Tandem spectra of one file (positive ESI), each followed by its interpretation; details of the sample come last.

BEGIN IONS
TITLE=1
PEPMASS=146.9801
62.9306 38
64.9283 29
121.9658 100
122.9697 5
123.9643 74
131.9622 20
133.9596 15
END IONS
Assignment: Reads as inorganic or metal-containing ion. Estimated probability 0.80. Retention time: 13.2 min.

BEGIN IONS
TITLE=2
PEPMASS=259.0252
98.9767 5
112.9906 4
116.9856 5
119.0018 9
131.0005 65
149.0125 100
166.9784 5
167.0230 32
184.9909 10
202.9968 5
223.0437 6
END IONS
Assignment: Reads as metal adduct ion. Estimated probability 0.82. Retention time: 6.5 min.

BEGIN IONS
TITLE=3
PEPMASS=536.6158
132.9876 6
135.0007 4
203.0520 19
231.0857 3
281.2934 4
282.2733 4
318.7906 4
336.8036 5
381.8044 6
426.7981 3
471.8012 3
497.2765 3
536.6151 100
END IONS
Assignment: Best ion formula, uncertain: C37H78N+. Retention time: 11.7 min.

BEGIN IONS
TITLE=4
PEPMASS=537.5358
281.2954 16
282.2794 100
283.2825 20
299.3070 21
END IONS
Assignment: Peaks explained: 299.3070 C18H39N2O+, 282.2794 C18H36NO+, 281.2954 C18H37N2+. [M+H]+ of C34H68N2O2; a weak lead is N-[2-(hexadecanoylamino)ethyl]hexadecanamide, CCCCCCCCCCCCCCCC(=O)NCCNC(=O)CCCCCCCCCCCCCCC or something close to it. Estimated probability 0.68. Retention time: 12.0 min.
Candidates for C34H68N2O2 [M+H]+, with the chance of each: N-[2-(hexadecanoylamino)ethyl]hexadecanamide, CCCCCCCCCCCCCCCC(=O)NCCNC(=O)CCCCCCCCCCCCCCC: 68%; none of these: 32%

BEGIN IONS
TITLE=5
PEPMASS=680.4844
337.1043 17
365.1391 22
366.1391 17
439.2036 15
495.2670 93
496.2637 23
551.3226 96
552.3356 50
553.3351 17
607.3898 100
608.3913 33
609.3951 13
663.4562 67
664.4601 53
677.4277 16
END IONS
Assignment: Best ion formula, uncertain: C42H67NO4P+. A better scan would help confirm this. Estimated probability 0.77. Retention time: 11.8 min.

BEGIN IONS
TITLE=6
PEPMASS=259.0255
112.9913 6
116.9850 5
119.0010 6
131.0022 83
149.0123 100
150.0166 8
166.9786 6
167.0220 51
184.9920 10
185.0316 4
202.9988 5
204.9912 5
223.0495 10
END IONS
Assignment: Reads as metal adduct ion. Estimated probability 0.82. Retention time: 5.5 min.

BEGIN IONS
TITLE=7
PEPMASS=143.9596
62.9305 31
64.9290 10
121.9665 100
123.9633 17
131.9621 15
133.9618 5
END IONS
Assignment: Reads as inorganic or metal-containing ion. Estimated probability 0.80. Retention time: 12.7 min.

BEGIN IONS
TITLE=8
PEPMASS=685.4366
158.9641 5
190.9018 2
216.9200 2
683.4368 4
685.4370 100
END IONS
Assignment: Composition C42H63NaO4P+; not identified further. Another ion of the same compound would help confirm this. Retention time: 11.8 min.

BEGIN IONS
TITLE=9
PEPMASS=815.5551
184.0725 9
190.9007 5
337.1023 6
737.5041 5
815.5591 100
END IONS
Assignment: Best ion formula, uncertain: C43H80N2O10P+. Estimated probability 0.61. Retention time: 10.4 min.

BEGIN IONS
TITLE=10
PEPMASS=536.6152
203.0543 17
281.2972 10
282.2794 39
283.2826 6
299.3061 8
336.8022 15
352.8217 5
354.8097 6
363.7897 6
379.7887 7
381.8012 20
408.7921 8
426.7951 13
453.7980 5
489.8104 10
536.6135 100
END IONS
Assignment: Reads as inorganic or metal-containing ion. A better scan would help confirm this. Estimated probability 0.60. Retention time: 10.6 min.

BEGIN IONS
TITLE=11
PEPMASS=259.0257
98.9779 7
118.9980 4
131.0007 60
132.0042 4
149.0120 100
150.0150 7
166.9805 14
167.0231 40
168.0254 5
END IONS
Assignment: Reads as metal adduct ion. Estimated probability 0.82. Retention time: 4.9 min.

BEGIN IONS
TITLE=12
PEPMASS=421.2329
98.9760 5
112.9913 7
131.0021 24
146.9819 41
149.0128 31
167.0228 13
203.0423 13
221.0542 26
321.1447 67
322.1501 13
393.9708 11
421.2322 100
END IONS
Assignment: Fragment formulas: 321.1447 C12H27NaO6P+, 221.0542 C6H15NaO5P+, 146.9819 C2H5NaO4P+. [M+Na]+ of C18H39O7P, probably Tri(butoxyethyl)phosphate, CCCCOCCOP(=O)(OCCOCCCC)OCCOCCCC. Estimated probability 0.88. Retention time: 7.3 min.
Candidates for C18H39O7P [M+Na]+, with the chance of each: Tri(butoxyethyl)phosphate, CCCCOCCOP(=O)(OCCOCCCC)OCCOCCCC: 88%; none of these: 12%

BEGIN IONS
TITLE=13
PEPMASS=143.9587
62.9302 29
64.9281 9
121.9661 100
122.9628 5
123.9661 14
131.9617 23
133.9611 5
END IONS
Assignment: Reads as inorganic or metal-containing ion. Estimated probability 0.80. Retention time: 11.7 min.

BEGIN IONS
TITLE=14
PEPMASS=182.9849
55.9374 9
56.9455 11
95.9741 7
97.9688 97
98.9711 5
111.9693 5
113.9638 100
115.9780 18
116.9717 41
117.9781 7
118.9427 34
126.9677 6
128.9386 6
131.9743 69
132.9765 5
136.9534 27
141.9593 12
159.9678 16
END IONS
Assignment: Reads as inorganic or metal-containing ion. Estimated probability 0.80. Retention time: 13.4 min.

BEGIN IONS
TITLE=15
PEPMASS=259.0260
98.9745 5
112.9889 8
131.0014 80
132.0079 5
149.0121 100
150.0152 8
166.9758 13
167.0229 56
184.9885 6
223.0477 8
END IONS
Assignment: Reads as metal adduct ion. Estimated probability 0.82. Retention time: 7.6 min.

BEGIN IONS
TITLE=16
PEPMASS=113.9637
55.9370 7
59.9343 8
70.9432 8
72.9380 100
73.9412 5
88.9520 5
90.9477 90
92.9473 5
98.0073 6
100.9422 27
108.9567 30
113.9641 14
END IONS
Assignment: Reads as inorganic or metal-containing ion. Estimated probability 0.80. Retention time: 13.3 min.

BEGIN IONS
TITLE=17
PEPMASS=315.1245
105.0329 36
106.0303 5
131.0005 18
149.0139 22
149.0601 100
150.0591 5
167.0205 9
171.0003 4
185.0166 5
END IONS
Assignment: Fragment formulas: 149.0601 C9H9O2+, 105.0329 C7H5O+. [M+H]+ of C18H18O5, probably Diethylene glycol dibenzoate, O=C(OCCOCCOC(=O)c1ccccc1)c1ccccc1. Estimated probability 0.71. Retention time: 5.7 min.
Candidates for C18H18O5 [M+H]+, with the chance of each: Diethylene glycol dibenzoate, O=C(OCCOCCOC(=O)c1ccccc1)c1ccccc1: 71%; none of these: 29%

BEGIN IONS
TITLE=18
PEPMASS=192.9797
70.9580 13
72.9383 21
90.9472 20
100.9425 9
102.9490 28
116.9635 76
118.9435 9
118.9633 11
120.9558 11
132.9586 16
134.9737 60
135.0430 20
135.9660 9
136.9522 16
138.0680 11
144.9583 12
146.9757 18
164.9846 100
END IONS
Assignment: Reads as inorganic or metal-containing ion. Estimated probability 0.80. Retention time: 13.3 min.

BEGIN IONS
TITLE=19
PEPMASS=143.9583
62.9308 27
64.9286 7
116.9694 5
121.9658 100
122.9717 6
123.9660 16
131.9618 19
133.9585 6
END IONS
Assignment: Reads as inorganic or metal-containing ion. Estimated probability 0.80. Retention time: 12.1 min.

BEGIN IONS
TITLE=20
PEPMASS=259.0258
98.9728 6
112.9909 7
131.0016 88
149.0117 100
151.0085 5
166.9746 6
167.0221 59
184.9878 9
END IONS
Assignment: Reads as metal adduct ion. Estimated probability 0.82. Retention time: 7.0 min.

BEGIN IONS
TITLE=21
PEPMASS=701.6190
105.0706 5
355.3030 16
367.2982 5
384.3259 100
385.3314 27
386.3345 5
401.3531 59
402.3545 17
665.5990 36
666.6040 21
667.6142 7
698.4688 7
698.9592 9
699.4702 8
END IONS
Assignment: Fragment formulas: 401.3531 C26H45N2O+, 384.3259 C26H42NO+. Best ion formula, uncertain: C44H81N2O4+. Estimated probability 0.67. Retention time: 9.6 min.
Candidates for C44H80N2O4 [M+H]+, with the chance of each: CCCCCCC(O)CCCCCCCCCCC(=O)NCc1cccc(CNC(=O)CCCCCCCCCCC(O)CCCCCC)c1: 28%; CCCCCCC(O)CCCCCCCCCCC(=O)NCc1ccc(CNC(=O)CCCCCCCCCCC(O)CCCCCC)cc1: 17%; CCCCCCCC(O)CCCCCCCCCC(=O)NCc1cccc(CNC(=O)CCCCCCCCCC(O)CCCCCCC)c1: 3%; none of these: 52%

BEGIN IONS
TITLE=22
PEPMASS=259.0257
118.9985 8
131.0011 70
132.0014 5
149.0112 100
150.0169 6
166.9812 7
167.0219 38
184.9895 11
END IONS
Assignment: Reads as metal adduct ion. Estimated probability 0.82. Retention time: 8.1 min.

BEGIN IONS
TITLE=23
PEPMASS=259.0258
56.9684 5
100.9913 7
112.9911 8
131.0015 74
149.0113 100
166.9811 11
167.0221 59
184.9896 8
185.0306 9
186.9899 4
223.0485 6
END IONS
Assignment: Reads as metal adduct ion. Estimated probability 0.82. Retention time: 6.0 min.

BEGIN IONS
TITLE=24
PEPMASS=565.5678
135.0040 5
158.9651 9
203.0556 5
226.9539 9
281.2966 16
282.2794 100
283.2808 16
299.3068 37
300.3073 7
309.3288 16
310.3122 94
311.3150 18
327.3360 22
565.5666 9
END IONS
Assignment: Peaks explained: 327.3360 C20H43N2O+, 310.3122 C20H40NO+, 309.3288 C20H41N2+, 299.3068 C18H39N2O+, 282.2794 C18H36NO+, 281.2966 C18H37N2+. [M+H]+ of C36H72N2O2; a weak lead is N-[2-(hexadecanoylamino)ethyl]octadecanamide, CCCCCCCCCCCCCCCCCC(=O)NCCNC(=O)CCCCCCCCCCCCCCC or something close to it. Estimated probability 0.64. Retention time: 13.1 min.
Candidates for C36H72N2O2 [M+H]+, with the chance of each: N-[2-(hexadecanoylamino)ethyl]octadecanamide, CCCCCCCCCCCCCCCCCC(=O)NCCNC(=O)CCCCCCCCCCCCCCC: 64%; none of these: 36%

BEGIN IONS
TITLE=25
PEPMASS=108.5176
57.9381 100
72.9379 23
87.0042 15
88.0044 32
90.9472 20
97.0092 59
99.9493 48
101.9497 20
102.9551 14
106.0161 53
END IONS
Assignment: Reads as inorganic or metal-containing ion. A better scan would help confirm this. Estimated probability 0.77. Retention time: 13.2 min.

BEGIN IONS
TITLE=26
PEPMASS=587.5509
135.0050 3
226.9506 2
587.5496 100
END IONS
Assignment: Composition C36H72N2NaO2+; not identified further. Another ion of the same compound would help confirm this. Retention time: 13.0 min.

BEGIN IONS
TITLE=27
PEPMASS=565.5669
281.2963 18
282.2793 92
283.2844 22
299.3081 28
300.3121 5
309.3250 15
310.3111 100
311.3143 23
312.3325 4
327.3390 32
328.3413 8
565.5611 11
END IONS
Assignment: Assigned ions: 327.3390 C20H43N2O+, 310.3111 C20H40NO+, 282.2793 C18H36NO+. [M+H]+ of C36H72N2O2; a weak lead is N-[2-(hexadecanoylamino)ethyl]octadecanamide, CCCCCCCCCCCCCCCCCC(=O)NCCNC(=O)CCCCCCCCCCCCCCC or something close to it. Likely class: Fatty Acyls. Estimated probability 0.52. Retention time: 10.2 min.
Candidates for C36H72N2O2 [M+H]+, with the chance of each: N-[2-(hexadecanoylamino)ethyl]octadecanamide, CCCCCCCCCCCCCCCCCC(=O)NCCNC(=O)CCCCCCCCCCCCCCC: 43%; none of these: 57%

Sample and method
Acquired on: maXis
Method: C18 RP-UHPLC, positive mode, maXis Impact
Run type: blank
Study: GFOP - Food - Plate3 fermentedLQ
Accession: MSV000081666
